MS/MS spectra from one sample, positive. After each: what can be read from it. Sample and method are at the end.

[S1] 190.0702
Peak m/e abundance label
1 45.0333 0.03
2 57.0697 0.05 C4H9+ (loss of C3H3NO5)
3 59.0490 0.17 C3H7O+ (loss of C4H5NO4)
4 73.0282 1.00 C3H5O2+ (loss of C4H7NO3)
5 73.0645 0.09 C4H9O+ (loss of C3H3NO4)
6 84.9594 0.03
7 101.9633 0.04
8 107.0850 0.03
9 117.9583 0.05
10 118.9660 0.13
11 120.0804 0.03
12 131.0851 0.03
13 133.1007 0.05
14 135.1164 0.03
15 135.9448 0.07
16 144.0651 0.70 C6H10NO3+ (loss of CH2O2)
17 145.0686 0.03
18 145.1007 0.04
19 145.9531 0.05
20 153.9555 0.03
21 162.0070 0.03
22 162.0547 0.03
23 162.9557 0.22
24 163.9637 0.04
25 167.0550 0.04
26 173.0952 0.03
27 179.9822 0.07
28 180.9663 0.09
Best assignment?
Likely formula C7H11NO5 ([M+H]+, ion C7H12NO5+). Retention time: 10.1 min.

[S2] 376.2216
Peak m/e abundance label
1 70.0649 0.39 C4H8N+
2 71.0853 0.06 C5H11+
3 72.0805 0.08 C4H10N+
4 75.0438 0.05 C3H7O2+
5 86.0961 0.18 C5H12N+
6 89.0593 0.07
7 106.0646 0.05 C7H8N+
8 116.0702 0.10 C5H10NO2+
9 118.0648 0.04 C8H8N+
10 120.0803 0.42 C8H10N+
11 133.0851 0.05
12 141.1018 0.08 C7H13N2O+
13 166.0860 0.15 C9H12NO2+
14 167.0813 0.05 C8H11N2O2+
15 169.0967 0.12 C8H13N2O2+
16 174.1271 0.50 C12H16N+
17 211.1070 0.34 C10H15N2O3+ (loss of C10H15NO)
18 217.1325 0.17 C13H17N2O+ (loss of C7H13NO3)
19 227.2000 0.19 C14H27O2+ (loss of C6H3N3O2)
20 229.1539 0.46 C11H21N2O3+ (loss of C9H9NO)
21 231.1487 0.44 C14H19N2O+ (loss of C6H11NO3)
22 244.1649 0.05 C11H22N3O3+ (loss of C9H8O)
23 245.1281 0.07 C14H17N2O2+ (loss of C6H13NO2)
24 259.1432 0.32 C15H19N2O2+ (loss of C5H11NO2)
25 263.1383 1.00 C14H19N2O3+ (loss of C6H11NO)
26 329.1769 0.10
27 347.1855 0.05
28 376.2209 0.22 C20H30N3O4+ (precursor)
Best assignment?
Tentative composition C20H30N3O4+. Retention time: 10.1 min.
Structure candidates for C20H29N3O4 [M+H]+, most likely first: Phe-Pro-Ile, CCC(C)C(NC(=O)C1CCCN1C(=O)C(N)Cc1ccccc1)C(=O)O: 0.29; Ile-Pro-Phe, CCC(C)C(N)C(=O)N1CCCC1C(=O)NC(Cc1ccccc1)C(=O)O: 0.05; Leu-Pro-Phe, CC(C)CC(N)C(=O)N1CCCC1C(=O)NC(Cc1ccccc1)C(=O)O: 0.04; Ile-Phe-Pro, CCC(C)C(N)C(=O)NC(Cc1ccccc1)C(=O)N1CCCC1C(=O)O: 0.04; other: 0.58

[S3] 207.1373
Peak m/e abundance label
1 57.0333 0.05 C3H5O+ (loss of C10H14O)
2 59.0489 0.21 C3H7O+ (loss of C10H12O)
3 73.0645 1.00 C4H9O+ (loss of C9H10O)
4 74.0679 0.03
5 118.9660 0.02
6 130.9660 0.16
7 131.1062 0.03
8 131.9500 0.07
9 149.9605 0.02
10 207.1374 0.05 C13H19O2+ (precursor)
Which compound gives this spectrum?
Tentative composition C13H19O2+. Retention time: 10.1 min.

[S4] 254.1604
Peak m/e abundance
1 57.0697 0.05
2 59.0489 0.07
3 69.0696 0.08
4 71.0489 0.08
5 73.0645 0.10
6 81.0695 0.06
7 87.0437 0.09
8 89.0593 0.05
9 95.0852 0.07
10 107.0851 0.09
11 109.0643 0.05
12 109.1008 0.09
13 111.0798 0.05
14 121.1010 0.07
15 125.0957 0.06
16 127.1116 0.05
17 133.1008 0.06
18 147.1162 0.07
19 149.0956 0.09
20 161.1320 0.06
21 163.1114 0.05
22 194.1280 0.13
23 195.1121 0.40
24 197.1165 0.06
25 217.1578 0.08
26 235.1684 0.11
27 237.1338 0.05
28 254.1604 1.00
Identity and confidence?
Mass differences fit NH3 to 237.1338. Small ions: 161.1320 C12H17+, 147.1162 C11H15+, 89.0593 C4H9O2+, 73.0645 C4H9O+, 59.0489 C3H7O+, 57.0697 C4H9+. Retention time: 10.1 min.

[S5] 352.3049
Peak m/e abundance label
1 57.0697 0.16 C4H9+
2 59.0490 0.20 C3H7O+
3 70.0649 0.17
4 71.0853 0.15 C5H11+
5 72.0807 0.04
6 73.0282 0.06 C3H5O2+
7 83.0852 0.04
8 84.0439 0.03
9 85.1009 0.13 C6H13+
10 86.0961 0.07
11 87.0437 0.42 C4H7O2+
12 89.0594 0.56
13 101.0593 1.00 C5H9O2+
14 102.0627 0.14
15 107.0702 0.03
16 115.0749 0.19 C6H11O2+
17 116.0701 0.06
18 133.0856 0.23
19 151.0961 0.04
20 177.1117 0.03
21 195.1218 0.12 C8H19O5+ (loss of C10H23N)
22 228.2033 0.07
23 267.0780 0.08
24 285.0884 0.09
25 311.0679 0.12
26 329.0787 0.06
27 329.1369 0.04
28 335.2781 0.07 C18H39O5+ (loss of NH3)
What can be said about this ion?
[M+NH4]+ of C18H38O5; a weak lead is 2-[2-[2-(2-decoxyethoxy)ethoxy]ethoxy]ethanol, CCCCCCCCCCOCCOCCOCCOCCO or something close to it. Class: Organooxygen compounds. Retention time: 10.1 min.

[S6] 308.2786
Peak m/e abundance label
1 57.0333 0.12 C3H5O+
2 57.0697 0.14 C4H9+
3 59.0489 1.00 C3H7O+
4 69.0696 0.11 C5H9+
5 70.0649 0.05
6 71.0853 0.14 C5H11+
7 73.0281 0.15 C3H5O2+
8 73.0646 0.04
9 81.0696 0.10 C6H9+
10 83.0852 0.06 C6H11+
11 85.0645 0.06 C5H9O+
12 85.1008 0.13 C6H13+
13 86.0962 0.05
14 87.0437 0.13 C4H7O2+
15 87.0801 0.03
16 89.0593 0.52
17 97.0644 0.03
18 99.0800 0.45 C6H11O+
19 101.0593 0.18 C5H9O2+
20 107.0699 0.04
21 115.0750 0.05 C6H11O2+ (loss of C10H27NO2)
22 117.0905 0.17 C6H13O2+ (loss of C10H25NO2)
23 133.0854 0.15
24 143.1061 0.04 C8H15O2+ (loss of C8H23NO2)
25 151.0959 0.32 C6H15O4+ (loss of C10H23N)
26 157.1216 0.11 C9H17O2+ (loss of C7H21NO2)
27 201.8639 0.04
28 219.8745 0.04
Which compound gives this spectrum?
Likely formula C16H34O4 ([M+NH4]+, ion C16H38NO4+). Retention time: 10.1 min.

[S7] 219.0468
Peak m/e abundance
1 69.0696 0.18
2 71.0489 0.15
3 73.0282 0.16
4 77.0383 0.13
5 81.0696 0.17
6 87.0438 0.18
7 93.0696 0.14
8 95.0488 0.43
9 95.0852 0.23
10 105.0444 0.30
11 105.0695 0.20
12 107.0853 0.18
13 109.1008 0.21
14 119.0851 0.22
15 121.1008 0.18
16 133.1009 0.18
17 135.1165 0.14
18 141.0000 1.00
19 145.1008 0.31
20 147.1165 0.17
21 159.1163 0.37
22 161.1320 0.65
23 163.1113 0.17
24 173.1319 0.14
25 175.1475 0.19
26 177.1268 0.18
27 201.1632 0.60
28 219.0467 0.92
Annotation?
C12H10O2S, seen as [M+H]+; assigned to Diphenylsulfone, O=S(=O)(c1ccccc1)c1ccccc1. Retention time: 10.1 min.

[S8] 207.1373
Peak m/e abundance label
1 57.0333 0.05 C3H5O+ (loss of C10H14O)
2 59.0490 0.21 C3H7O+ (loss of C10H12O)
3 73.0645 1.00 C4H9O+ (loss of C9H10O)
4 74.0679 0.02
5 130.9660 0.16
6 131.1062 0.04
7 131.9500 0.08
8 207.1373 0.06 C13H19O2+ (precursor)
Which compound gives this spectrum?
Tentative composition C13H19O2+. Retention time: 10.1 min.

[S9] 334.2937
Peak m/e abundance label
1 57.0697 0.51 C4H9+
2 59.0490 0.12 C3H7O+
3 69.0697 0.05 C5H9+
4 70.0649 0.13
5 71.0853 0.48 C5H11+
6 72.0805 0.04
7 72.0886 0.04
8 73.0281 0.20 C3H5O2+
9 83.0854 0.04 C6H11+
10 84.0440 0.03
11 85.1009 0.33 C6H13+
12 86.0962 0.09
13 87.0438 0.35 C4H7O2+
14 89.0594 1.00
15 99.1164 0.03
16 101.0592 0.03
17 107.0699 0.07 C4H11O3+
18 107.0851 0.02
19 115.0750 0.05 C6H11O2+
20 116.0704 0.05
21 133.0855 0.26
22 151.0956 0.12 C6H15O4+ (loss of C12H25N)
23 195.1223 0.04
24 201.1228 0.03
25 227.2000 0.40
26 228.2030 0.14
27 276.0930 0.02
28 317.0575 0.05
Identity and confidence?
Tentative composition C18H40NO4+. Retention time: 10.1 min.
Structure candidates for C18H36O4 [M+NH4]+, most likely first: 2-[2-(2-dodec-1-enoxyethoxy)ethoxy]ethanol, CCCCCCCCCCC=COCCOCCOCCO: 0.25; other: 0.75

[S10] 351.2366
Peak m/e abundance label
1 57.0697 0.11 C4H9+
2 59.0489 0.11 C3H7O+
3 70.0648 0.08
4 71.0853 0.14 C5H11+
5 72.0805 0.02
6 73.0282 0.05 C3H5O2+
7 81.0696 0.02
8 85.1009 0.10 C6H13+
9 86.0962 0.03
10 87.0437 0.30 C4H7O2+
11 89.0593 0.28 C4H9O2+
12 101.0593 1.00 C5H9O2+
13 102.0629 0.03
14 107.0700 0.03
15 115.0749 0.07 C6H11O2+
16 116.0700 0.02
17 117.0906 0.03
18 133.0854 0.10 C6H13O3+
19 151.0959 0.14 C6H15O4+
20 195.1219 0.04
21 227.1998 0.36 C14H27O2+ (loss of C3H8O5)
22 228.2034 0.07
23 267.0781 0.03
24 285.0886 0.03
25 311.0682 0.05
26 321.1104 0.02
27 329.0780 0.03
28 335.2773 0.02
What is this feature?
Likely formula C17H34O7 ([M+H]+, ion C17H35O7+). Retention time: 10.1 min.

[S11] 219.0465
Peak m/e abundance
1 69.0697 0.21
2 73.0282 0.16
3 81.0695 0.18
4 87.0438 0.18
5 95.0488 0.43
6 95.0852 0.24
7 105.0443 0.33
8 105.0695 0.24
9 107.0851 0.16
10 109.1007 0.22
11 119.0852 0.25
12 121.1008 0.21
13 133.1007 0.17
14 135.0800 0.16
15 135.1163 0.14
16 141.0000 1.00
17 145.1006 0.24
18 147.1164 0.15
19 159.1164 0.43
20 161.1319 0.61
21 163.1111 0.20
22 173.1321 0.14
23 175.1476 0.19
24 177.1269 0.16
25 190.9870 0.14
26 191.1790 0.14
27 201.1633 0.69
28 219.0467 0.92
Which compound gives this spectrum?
C12H10O2S, seen as [M+H]+; assigned to Diphenylsulfone, O=S(=O)(c1ccccc1)c1ccccc1. Retention time: 10.1 min.

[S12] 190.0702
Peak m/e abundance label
1 45.0334 0.03
2 57.0333 0.03
3 57.0697 0.05 C4H9+ (loss of C3H3NO5)
4 59.0490 0.18 C3H7O+ (loss of C4H5NO4)
5 73.0282 1.00 C3H5O2+ (loss of C4H7NO3)
6 73.0645 0.11 C4H9O+ (loss of C3H3NO4)
7 84.9594 0.04
8 101.9633 0.04
9 105.0694 0.03
10 117.9581 0.05
11 118.9660 0.14
12 131.0849 0.04
13 133.1008 0.04
14 135.9449 0.07
15 143.9964 0.03
16 144.0651 0.74 C6H10NO3+ (loss of CH2O2)
17 145.0685 0.04
18 145.1008 0.05
19 145.9531 0.07
20 147.1162 0.03
21 153.9556 0.03
22 162.0067 0.03
23 162.9557 0.23
24 163.9637 0.06
25 167.0549 0.04
26 173.1318 0.03
27 179.9822 0.05
28 180.9662 0.08
Best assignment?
Likely formula C7H11NO5 ([M+H]+, ion C7H12NO5+). Retention time: 10.1 min.

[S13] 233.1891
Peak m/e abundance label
1 57.0697 0.42 C4H9+ (loss of C12H16O)
2 59.0489 0.16 C3H7O+ (loss of C13H18)
3 71.0489 0.16 C4H7O+ (loss of C12H18)
4 87.0437 0.20
5 95.0851 0.17 C7H11+ (loss of C9H14O)
6 101.0593 1.00
7 107.0851 0.19 C8H11+ (loss of C8H14O)
8 109.0645 0.17 C7H9O+ (loss of C9H16)
9 109.1006 0.13 C8H13+ (loss of C8H12O)
10 118.9661 0.13
11 121.1007 0.16 C9H13+ (loss of C7H12O)
12 125.0954 0.13 C8H13O+ (loss of C8H12)
13 144.9816 0.13
14 147.1162 0.26 C11H15+ (loss of C5H10O)
15 149.0956 0.21 C10H13O+ (loss of C6H12)
16 158.9970 0.18
17 159.1164 0.20 C12H15+ (loss of C4H10O)
18 161.0956 0.14 C11H13O+ (loss of C5H12)
19 162.9558 0.16
20 175.1112 0.18 C12H15O+ (loss of C4H10)
21 175.1476 0.23 C13H19+ (loss of C3H6O)
22 177.1271 0.18 C12H17O+ (loss of C4H8)
23 179.1062 0.19
24 179.1425 0.66 C12H19O+ (loss of C4H6)
25 189.1632 0.20 C14H21+ (loss of C2H4O)
26 199.1479 0.14 C15H19+ (loss of CH6O)
27 217.1580 0.52 C15H21O+ (loss of CH4)
28 219.0469 0.16
What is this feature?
Tentative composition C16H25O+. Retention time: 10.1 min.

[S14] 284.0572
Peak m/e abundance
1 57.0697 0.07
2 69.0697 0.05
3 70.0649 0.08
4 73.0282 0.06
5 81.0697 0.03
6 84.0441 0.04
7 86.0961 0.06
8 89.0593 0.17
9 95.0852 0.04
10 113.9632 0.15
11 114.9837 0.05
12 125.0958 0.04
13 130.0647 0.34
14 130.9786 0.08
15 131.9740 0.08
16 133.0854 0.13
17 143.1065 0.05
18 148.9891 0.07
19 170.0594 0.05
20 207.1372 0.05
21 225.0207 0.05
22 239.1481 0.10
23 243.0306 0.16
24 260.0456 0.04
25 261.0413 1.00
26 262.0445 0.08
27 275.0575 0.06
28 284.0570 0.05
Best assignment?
Likely metal adduct ion. Retention time: 10.1 min.

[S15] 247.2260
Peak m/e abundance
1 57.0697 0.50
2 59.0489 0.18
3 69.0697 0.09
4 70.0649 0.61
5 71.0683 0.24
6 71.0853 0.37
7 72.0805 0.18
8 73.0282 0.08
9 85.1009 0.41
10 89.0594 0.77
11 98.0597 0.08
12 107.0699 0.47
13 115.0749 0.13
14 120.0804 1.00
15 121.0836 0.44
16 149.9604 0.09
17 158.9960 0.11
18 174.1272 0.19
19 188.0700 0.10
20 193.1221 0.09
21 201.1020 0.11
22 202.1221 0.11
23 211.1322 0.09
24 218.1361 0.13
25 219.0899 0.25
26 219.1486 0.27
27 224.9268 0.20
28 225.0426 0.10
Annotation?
Small ions: 107.0699 C4H11O3+, 89.0594 C4H9O2+, 85.1009 C6H13+, 71.0853 C5H11+, 59.0489 C3H7O+, 57.0697 C4H9+. Often a marker: 89.0594 (polyethylene glycol unit); isomers are possible. Retention time: 10.1 min.

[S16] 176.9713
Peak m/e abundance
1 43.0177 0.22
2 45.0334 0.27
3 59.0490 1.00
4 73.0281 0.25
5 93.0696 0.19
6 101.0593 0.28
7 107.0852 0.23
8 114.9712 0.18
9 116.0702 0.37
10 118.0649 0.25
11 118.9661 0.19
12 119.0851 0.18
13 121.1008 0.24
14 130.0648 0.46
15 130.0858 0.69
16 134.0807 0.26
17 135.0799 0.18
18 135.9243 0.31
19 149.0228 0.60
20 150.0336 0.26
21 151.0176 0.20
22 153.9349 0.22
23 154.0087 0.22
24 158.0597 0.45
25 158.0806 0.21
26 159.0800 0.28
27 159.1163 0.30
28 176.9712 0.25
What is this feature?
No confident match or formula. Retention time: 10.1 min.

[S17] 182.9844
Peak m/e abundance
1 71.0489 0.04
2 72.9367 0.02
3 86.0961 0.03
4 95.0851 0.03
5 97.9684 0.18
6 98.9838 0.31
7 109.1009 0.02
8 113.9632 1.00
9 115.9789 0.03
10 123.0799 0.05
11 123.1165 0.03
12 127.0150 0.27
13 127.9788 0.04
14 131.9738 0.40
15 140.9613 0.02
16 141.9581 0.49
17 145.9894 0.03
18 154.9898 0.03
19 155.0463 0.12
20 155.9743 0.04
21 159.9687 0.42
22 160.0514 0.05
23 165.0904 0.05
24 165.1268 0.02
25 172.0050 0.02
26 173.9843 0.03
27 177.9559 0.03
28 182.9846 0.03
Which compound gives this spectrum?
Likely iron adduct ion: FeC5H7N2O2+. Retention time: 10.1 min.

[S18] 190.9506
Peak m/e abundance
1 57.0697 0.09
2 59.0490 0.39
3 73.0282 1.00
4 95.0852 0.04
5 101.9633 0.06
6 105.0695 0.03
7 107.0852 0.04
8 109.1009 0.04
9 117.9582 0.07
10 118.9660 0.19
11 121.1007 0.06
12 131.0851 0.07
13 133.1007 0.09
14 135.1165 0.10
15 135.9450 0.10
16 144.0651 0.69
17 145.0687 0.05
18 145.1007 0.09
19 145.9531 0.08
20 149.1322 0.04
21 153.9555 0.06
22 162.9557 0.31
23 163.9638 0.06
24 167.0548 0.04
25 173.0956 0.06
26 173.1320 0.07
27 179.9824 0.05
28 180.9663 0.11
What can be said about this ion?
Mass differences fit CO to 162.9557. Retention time: 10.1 min.

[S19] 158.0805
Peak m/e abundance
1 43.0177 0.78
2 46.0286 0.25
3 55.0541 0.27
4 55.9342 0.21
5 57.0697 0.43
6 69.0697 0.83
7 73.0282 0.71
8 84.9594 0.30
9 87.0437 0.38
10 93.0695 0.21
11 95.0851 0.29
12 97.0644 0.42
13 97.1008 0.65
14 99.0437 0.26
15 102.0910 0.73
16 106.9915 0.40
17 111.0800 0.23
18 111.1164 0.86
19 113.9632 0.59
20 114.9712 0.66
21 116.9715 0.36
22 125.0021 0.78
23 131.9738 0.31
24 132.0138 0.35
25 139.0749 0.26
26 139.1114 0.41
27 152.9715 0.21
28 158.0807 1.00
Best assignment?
Tentative composition C7H12NO3+. The call may need more than this one scan. Retention time: 10.1 min.

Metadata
Organism: Archangium primigenium
MS platform: Orbitrap Fusion
Method: Orbitrap Fusion
Project: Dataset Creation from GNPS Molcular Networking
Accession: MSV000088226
